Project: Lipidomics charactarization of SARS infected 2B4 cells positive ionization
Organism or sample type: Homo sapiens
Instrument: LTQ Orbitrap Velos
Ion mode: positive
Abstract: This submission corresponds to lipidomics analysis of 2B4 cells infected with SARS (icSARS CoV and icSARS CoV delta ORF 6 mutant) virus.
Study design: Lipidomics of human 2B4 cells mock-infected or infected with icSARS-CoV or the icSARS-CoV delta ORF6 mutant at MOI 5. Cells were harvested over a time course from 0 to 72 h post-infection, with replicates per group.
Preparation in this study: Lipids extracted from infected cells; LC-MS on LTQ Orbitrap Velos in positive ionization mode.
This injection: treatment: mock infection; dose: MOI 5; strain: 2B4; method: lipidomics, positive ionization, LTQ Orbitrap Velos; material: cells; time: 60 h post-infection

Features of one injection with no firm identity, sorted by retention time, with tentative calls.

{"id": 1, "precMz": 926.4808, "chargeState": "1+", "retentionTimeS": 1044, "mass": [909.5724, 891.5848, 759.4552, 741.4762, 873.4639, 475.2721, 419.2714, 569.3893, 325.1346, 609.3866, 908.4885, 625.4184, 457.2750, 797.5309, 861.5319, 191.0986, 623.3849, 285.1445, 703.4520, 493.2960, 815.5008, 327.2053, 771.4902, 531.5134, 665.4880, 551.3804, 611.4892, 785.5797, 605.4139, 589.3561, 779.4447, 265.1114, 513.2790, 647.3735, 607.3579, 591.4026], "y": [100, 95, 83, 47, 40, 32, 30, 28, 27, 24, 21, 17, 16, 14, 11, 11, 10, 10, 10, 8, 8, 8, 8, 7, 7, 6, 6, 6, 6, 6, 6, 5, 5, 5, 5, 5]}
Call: Composition C57H68NO10+; not identified further. A better scan would help confirm this.

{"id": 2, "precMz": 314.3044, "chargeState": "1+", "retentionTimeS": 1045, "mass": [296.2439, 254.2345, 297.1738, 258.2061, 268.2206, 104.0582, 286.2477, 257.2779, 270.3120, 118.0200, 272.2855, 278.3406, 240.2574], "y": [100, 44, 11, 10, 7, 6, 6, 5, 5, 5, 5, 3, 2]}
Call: Ion formula probably C19H40NO2+. Some main peaks are unassigned, so the spectrum may be mixed.

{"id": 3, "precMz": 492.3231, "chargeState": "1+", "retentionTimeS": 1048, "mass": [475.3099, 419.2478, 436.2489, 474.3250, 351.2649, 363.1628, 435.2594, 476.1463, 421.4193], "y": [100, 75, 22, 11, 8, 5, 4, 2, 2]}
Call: Ion formula probably C28H47NO4P+. A better scan would help confirm this. Some main peaks are unassigned, so the spectrum may be mixed.

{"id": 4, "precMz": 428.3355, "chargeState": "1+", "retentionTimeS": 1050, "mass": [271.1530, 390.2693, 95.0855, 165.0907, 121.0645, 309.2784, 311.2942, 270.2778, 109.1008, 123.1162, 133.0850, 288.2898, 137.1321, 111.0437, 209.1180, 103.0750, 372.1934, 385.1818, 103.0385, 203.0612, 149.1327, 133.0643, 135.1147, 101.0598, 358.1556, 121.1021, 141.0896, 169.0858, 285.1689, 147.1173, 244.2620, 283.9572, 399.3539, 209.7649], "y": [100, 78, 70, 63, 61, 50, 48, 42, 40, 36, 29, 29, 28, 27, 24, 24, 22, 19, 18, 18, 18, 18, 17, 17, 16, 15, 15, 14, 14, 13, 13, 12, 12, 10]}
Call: Ion formula probably C24H46NO5+. A better scan would help confirm this.
Fragment ions: 95.0855: C7H11+; 101.0598: C5H9O2+; 103.0385: C4H7O3+; 103.0750: C5H11O2+; 109.1008: C8H13+; 111.0437: C6H7O2+; 121.0645: C8H9O+; 123.1162: C9H15+; 133.0643: C9H9O+; 137.1321: C10H17+; 147.1173: C11H15+; 149.1327: C11H17+; 165.0907: C10H13O2+; 169.0858: C9H13O3+; 209.1180: C12H17O3+; 244.2620: C15H34NO+ loss of C9H12O4; 270.2778: C17H36NO+ loss of C7H10O4; 271.1530: C14H23O5+ loss of C10H23N; 285.1689: C15H25O5+ loss of C9H21N; 288.2898: C17H38NO2+ loss of C7H8O3; 309.2784: C20H37O2+ loss of C4H9NO3; 311.2942: C20H39O2+ loss of C4H7NO3

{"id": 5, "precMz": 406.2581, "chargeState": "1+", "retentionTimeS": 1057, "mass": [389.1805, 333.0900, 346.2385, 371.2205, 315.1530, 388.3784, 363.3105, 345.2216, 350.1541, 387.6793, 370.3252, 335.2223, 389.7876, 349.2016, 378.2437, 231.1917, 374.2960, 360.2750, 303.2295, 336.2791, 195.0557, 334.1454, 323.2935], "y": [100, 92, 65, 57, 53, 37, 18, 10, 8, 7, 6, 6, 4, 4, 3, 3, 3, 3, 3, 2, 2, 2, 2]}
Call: Ion formula probably C23H36NO5+. Some main peaks are unassigned, so the spectrum may be mixed.

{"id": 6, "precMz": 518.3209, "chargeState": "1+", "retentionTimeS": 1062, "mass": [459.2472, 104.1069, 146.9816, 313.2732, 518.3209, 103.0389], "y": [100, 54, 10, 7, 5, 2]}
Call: Probably LPC 16:0, C24H50NO7P, as [M+Na]+.
Fragment ions: 104.1069: C5H14NO+; 146.9816: C2H5NaO4P+; 313.2732: C19H37O3+; 459.2472: C21H41NaO7P+ loss of C3H9N; 518.3209: C24H50NNaO7P+ (precursor)

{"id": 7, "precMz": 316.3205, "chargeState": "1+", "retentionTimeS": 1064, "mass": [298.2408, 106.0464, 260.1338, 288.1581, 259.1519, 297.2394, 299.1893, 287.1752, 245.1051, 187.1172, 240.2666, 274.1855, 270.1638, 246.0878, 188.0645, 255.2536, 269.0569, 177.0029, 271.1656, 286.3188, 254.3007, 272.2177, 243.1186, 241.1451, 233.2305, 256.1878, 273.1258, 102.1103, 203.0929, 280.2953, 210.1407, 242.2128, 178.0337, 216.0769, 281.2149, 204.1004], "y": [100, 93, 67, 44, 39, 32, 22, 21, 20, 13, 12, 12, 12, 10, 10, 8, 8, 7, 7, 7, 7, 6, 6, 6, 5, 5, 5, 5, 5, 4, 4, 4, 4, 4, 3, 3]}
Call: Ion formula probably C19H42NO2+.

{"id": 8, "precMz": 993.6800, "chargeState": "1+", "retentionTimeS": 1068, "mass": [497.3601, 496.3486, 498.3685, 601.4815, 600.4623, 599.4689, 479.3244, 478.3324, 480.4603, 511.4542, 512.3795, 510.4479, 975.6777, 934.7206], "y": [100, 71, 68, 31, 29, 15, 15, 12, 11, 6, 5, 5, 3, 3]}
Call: Ion formula probably C48H101N2O14P2+. The selected precursor is its M+2 isotope peak.

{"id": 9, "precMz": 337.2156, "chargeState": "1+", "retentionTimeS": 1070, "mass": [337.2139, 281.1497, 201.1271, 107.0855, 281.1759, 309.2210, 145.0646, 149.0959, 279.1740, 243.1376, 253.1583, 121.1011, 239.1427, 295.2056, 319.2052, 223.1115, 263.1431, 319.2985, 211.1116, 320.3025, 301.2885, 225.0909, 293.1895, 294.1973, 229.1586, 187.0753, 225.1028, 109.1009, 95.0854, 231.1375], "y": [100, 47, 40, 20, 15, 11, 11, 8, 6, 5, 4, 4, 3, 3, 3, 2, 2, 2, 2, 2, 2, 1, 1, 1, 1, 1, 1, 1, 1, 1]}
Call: Precursor loses CO to 309.2210. Low-mass fragments fit 121.1011 C9H13+, 107.0855 C8H11+. No formula scored well. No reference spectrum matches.

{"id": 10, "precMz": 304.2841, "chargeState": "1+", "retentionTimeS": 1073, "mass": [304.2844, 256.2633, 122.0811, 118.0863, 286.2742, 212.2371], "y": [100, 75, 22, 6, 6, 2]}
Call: Tentatively N,N-bis(2-hydroxyethyl)tridecan-1-amine oxide, CCCCCCCCCCCCC[N+]([O-])(CCO)CCO or a related isomer (C17H37NO3, [M+H]+).
Fragment ions: 118.0863: C5H12NO2+ loss of C12H26O; 122.0811: C4H12NO3+ loss of C13H26; 256.2633: C16H34NO+ loss of CH4O2; 286.2742: C17H36NO2+ loss of H2O; 304.2844: C17H38NO3+ (precursor)
Candidates for C17H37NO3 [M+H]+, with the chance of each: 39% N,N-bis(2-hydroxyethyl)tridecan-1-amine oxide, CCCCCCCCCCCCC[N+]([O-])(CCO)CCO; 61% none of these

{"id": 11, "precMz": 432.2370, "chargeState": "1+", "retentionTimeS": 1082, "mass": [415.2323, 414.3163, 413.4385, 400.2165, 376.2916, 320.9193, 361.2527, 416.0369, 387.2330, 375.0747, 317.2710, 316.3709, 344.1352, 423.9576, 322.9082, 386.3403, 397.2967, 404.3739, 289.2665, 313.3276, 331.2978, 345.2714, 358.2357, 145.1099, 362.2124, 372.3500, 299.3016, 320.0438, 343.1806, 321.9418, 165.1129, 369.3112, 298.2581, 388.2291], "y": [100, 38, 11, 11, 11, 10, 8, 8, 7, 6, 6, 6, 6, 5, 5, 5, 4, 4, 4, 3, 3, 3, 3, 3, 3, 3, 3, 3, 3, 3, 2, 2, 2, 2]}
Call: Ion formula probably C24H34NO6+. A better scan would help confirm this.

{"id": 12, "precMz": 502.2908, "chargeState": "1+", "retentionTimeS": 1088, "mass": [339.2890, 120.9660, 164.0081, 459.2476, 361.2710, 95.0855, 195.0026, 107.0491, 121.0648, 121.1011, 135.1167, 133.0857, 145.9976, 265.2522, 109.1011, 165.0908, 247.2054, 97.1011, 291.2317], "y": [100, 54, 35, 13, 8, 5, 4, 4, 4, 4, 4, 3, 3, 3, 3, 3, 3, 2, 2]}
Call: C23H46NNaO7P+; most likely C23H46NO7P as [M+Na]+. No structure assigned.
Fragment ions: 95.0855: C7H11+; 107.0491: C7H7O+; 121.0648: C8H9O+; 121.1011: C9H13+; 164.0081: C2H8NNaO4P+; 195.0026: C3H9NaO6P+; 339.2890: C21H39O3+ loss of C2H7NNaO4P; 361.2710: C21H38NaO3+ loss of C2H8NO4P; 459.2476: C21H41NaO7P+ loss of C2H5N

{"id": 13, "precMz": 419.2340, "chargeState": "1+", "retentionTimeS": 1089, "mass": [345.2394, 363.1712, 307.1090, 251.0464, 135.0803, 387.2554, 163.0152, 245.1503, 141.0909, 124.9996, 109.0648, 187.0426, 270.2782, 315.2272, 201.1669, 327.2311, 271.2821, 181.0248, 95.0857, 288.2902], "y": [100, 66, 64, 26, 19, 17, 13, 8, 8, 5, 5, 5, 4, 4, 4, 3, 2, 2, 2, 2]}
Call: Ion formula probably C24H36O4P+. May be an in-source fragment.
Fragment ions: 109.0648: C7H9O+; 124.9996: C2H6O4P+; 135.0803: C9H11O+; 163.0152: C5H8O4P+; 251.0464: C12H12O4P+ loss of C12H24; 307.1090: C16H20O4P+ loss of C8H16; 363.1712: C20H28O4P+ loss of C4H8

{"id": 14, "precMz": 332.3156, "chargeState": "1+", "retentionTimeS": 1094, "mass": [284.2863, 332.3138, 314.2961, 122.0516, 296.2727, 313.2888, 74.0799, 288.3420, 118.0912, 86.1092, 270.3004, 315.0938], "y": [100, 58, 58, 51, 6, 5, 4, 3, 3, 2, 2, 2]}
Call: Ion formula probably C19H42NO3+. A better scan would help confirm this. Some main peaks are unassigned, so the spectrum may be mixed.

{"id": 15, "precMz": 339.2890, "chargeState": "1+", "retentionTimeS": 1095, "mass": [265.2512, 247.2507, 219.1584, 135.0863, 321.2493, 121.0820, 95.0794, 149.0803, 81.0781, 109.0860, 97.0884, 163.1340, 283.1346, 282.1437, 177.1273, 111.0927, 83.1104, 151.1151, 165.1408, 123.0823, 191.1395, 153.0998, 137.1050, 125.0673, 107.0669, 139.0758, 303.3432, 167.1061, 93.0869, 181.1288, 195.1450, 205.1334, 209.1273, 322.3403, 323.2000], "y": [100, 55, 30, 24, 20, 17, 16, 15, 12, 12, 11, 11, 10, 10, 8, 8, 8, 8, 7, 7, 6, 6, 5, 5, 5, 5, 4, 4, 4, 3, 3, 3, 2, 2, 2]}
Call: Ion formula probably C21H39O3+. Some main peaks are unassigned, so the spectrum may be mixed.

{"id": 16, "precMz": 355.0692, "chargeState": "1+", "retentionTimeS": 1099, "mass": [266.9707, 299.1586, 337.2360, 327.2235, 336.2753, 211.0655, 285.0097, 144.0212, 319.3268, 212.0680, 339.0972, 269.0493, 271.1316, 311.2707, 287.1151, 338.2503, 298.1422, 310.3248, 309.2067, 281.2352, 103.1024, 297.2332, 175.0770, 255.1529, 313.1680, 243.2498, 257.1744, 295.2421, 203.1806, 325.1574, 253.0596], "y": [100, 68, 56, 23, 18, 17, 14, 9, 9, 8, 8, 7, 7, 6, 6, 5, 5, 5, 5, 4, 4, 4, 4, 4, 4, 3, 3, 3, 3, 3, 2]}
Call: Likely siloxane background ion. A better scan would help confirm this.
